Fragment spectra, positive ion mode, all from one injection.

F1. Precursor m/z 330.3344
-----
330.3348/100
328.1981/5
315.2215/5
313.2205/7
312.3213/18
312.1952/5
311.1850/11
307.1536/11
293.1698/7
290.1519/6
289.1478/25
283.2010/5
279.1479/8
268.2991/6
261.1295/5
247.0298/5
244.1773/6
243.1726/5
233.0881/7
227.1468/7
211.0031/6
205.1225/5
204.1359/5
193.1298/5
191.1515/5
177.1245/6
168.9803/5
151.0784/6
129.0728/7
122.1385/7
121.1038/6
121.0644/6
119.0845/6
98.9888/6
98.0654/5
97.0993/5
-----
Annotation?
Tentative composition C20H44NO2+. This scan alone may not settle the call. Elutes at 8.8 min.

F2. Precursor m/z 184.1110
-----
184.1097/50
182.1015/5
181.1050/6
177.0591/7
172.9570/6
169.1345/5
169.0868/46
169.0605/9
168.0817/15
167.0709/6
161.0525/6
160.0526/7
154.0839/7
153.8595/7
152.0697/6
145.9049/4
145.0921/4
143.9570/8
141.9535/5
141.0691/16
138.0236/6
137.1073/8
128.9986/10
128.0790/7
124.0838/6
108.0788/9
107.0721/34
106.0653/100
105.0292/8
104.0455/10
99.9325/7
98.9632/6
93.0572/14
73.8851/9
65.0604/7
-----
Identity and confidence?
Mass differences fit C6H6 to 106.0653. Ranked ion formulas (unconfirmed): C13H14N+ 0.93. The first would be C13H13N as [M+H]+. Under C13H14N+: fragment formulas: 168.0817 C12H10N+, 141.0691 C11H9+, 106.0653 C7H8N+. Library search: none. Elutes at 8.4 min.

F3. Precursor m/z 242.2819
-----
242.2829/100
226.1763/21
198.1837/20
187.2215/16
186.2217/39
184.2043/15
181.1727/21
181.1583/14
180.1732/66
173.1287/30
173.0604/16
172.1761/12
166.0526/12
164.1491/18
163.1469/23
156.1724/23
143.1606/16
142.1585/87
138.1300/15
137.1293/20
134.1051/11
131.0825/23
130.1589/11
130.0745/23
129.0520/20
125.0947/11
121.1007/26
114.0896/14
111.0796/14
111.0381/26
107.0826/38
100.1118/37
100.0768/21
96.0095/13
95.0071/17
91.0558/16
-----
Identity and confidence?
By mass alone: 142.1585 C9H20N+, 100.1118 C6H14N+. No confident formula. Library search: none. Elutes at 6.0 min.

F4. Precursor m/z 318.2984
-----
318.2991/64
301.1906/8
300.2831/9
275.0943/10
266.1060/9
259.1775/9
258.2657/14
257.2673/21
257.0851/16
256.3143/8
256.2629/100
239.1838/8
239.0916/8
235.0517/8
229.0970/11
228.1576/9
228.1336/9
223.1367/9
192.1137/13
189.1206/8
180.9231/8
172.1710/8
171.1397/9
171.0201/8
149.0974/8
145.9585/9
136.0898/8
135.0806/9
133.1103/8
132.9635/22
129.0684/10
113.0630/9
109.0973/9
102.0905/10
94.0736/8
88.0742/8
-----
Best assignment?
Tentative composition C18H40NO3+. Confidence 0.85. Elutes at 7.1 min.
Peak assignments: 88.0742 = C4H10NO+ | 102.0905 = C5H12NO+ | 256.2629 = C16H34NO+ (loss of C2H6O2) | 318.2991 = precursor

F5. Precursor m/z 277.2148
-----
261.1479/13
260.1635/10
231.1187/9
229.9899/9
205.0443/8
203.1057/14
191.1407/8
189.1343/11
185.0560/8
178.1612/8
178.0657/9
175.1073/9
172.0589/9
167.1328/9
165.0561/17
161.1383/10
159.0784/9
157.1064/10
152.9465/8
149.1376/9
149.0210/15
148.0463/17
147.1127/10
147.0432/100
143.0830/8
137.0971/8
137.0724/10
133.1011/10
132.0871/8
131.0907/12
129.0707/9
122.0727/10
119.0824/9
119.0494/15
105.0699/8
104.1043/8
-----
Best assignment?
By mass alone: 133.1011 C10H13+, 105.0699 C8H9+. Ranked ion formulas (unconfirmed): C18H29O2+ 0.09. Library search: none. Elutes at 8.5 min.

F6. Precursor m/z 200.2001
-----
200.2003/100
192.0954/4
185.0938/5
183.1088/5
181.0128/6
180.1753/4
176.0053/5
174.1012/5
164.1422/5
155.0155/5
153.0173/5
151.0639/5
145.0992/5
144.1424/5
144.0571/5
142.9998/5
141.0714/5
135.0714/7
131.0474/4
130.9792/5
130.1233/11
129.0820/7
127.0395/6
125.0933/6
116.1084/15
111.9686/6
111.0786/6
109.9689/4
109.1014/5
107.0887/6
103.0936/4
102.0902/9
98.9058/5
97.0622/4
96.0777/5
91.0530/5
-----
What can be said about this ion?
Likely formula C12H25NO ([M+H]+, ion C12H26NO+). Elutes at 8.3 min.

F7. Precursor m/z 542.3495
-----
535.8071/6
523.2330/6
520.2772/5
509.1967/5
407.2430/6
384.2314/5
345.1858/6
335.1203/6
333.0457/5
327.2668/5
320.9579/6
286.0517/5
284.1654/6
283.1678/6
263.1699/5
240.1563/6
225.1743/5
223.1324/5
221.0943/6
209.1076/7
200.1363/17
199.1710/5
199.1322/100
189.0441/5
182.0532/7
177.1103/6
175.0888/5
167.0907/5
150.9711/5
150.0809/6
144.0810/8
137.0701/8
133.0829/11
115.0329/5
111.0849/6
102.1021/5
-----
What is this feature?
By mass alone: 144.0810 C10H10N+, 102.1021 C4H12N3+. No confident formula. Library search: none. Elutes at 5.8 min.

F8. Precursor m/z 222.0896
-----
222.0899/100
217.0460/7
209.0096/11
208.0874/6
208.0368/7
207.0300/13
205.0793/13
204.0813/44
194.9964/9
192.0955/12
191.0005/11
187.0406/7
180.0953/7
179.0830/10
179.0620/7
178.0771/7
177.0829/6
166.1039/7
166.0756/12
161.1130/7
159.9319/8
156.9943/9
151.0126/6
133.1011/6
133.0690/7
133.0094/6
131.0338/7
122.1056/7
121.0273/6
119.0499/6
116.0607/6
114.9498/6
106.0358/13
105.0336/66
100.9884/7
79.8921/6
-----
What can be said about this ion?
Tentative composition C15H12NO+. This scan alone may not settle the call. Elutes at 8.4 min.

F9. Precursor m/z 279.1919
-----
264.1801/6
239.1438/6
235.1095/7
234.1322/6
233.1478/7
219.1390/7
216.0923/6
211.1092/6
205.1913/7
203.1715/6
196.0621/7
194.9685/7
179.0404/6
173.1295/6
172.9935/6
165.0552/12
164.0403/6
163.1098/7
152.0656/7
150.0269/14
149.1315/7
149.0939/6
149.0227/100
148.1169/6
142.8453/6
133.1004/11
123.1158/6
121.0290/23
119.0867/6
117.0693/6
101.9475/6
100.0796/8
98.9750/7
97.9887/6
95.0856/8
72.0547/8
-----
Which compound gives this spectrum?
By mass alone: 95.0856 C7H11+. No confident formula. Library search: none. Elutes at 8.6 min.

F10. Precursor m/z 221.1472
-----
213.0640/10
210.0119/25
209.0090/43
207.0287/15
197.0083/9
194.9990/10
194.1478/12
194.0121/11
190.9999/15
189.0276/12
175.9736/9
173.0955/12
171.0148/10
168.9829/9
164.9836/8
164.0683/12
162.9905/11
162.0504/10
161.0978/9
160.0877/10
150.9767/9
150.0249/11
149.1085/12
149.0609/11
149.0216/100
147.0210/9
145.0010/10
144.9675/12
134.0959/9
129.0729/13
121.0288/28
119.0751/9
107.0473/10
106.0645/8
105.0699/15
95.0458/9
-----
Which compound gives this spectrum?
No confident formula. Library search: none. Elutes at 6.4 min.

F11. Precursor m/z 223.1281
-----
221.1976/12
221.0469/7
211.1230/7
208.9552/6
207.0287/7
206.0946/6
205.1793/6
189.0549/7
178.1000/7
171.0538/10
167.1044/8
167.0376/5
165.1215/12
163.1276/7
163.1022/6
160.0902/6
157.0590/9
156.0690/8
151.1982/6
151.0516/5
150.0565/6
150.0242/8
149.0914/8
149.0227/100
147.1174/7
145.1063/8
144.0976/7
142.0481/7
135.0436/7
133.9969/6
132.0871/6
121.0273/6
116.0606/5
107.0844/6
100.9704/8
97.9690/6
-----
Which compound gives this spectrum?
By mass alone: 165.1215 C6H17N2O3+, 147.1174 C11H15+. No confident formula. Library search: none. Elutes at 6.1 min.

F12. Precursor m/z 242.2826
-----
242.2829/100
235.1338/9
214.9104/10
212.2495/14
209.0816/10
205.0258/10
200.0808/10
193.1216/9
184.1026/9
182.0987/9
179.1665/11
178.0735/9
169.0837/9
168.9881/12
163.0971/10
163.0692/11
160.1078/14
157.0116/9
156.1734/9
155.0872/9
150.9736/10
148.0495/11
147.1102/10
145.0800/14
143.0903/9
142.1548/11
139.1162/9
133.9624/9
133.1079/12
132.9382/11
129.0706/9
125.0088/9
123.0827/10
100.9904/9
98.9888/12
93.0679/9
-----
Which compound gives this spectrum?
Tentative composition C16H36N+. Some main peaks are unassigned, so the spectrum may be mixed. Elutes at 7.7 min.

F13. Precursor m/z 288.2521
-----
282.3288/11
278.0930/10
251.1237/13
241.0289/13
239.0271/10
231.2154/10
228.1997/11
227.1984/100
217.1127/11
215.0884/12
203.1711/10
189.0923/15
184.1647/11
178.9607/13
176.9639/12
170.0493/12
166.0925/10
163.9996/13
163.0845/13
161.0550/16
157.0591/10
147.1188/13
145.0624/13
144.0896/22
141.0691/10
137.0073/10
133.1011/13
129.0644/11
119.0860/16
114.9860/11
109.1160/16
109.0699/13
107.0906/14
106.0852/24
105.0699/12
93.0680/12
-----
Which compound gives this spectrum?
[M+H]+ of C16H33NO3; a weak lead is Lauryl diethanolamide, CCCCCCCCCCCC(=O)N(CCO)CCO or something close to it. Some main peaks are unassigned, so the spectrum may be mixed. Elutes at 7.3 min.

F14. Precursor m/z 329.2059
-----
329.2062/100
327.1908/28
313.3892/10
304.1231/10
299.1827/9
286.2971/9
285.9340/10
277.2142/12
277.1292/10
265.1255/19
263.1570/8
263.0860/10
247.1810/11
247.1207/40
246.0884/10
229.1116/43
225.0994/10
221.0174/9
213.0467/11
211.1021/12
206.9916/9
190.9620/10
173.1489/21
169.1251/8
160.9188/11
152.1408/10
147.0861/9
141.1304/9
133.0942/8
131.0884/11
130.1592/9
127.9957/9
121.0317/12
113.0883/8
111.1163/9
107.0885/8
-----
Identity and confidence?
By mass alone: 130.1592 C8H20N+, 111.1163 C8H15+. No confident formula. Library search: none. Elutes at 8.2 min.

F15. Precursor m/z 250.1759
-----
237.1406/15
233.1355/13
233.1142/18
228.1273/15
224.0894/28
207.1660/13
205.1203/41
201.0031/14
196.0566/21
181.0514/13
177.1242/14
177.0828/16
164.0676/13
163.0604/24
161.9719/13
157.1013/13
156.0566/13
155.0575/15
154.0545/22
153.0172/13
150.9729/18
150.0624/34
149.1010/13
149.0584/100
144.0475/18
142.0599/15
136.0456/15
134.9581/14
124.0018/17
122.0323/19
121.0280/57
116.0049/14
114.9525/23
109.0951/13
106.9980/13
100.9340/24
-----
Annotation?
No confident formula. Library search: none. Elutes at 6.3 min.

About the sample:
Instrument: maXis
Sample metadata: method: aqueous extract, maXis; run type: blank
Title: Human dataset
